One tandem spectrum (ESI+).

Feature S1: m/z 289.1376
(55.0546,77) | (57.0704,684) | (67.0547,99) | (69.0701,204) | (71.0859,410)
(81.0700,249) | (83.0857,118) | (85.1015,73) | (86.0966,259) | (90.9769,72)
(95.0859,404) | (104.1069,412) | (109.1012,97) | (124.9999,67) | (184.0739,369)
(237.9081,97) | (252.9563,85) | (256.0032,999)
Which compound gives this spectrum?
Low-mass fragments fit 109.1012 C8H13+, 104.1069 C5H14NO+, 95.0859 C7H11+, 86.0966 C5H12N+, 85.1015 C6H13+, 83.0857 C6H11+, 81.0700 C6H9+, 71.0859 C5H11+, 69.0701 C5H9+, 67.0547 C5H7+, 57.0704 C4H9+, 55.0546 C4H7+. Possible markers: 104.1069 (choline). Eluted at 354 s.

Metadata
Species: Mus musculus
Mass spectrometer: Q Exactive
Extract: methanol-water (1:1)
Material: colon
Method: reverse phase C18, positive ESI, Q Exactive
Study: ABX 3D Mouse Plates 1-16
Keywords: 3DMouse
MassIVE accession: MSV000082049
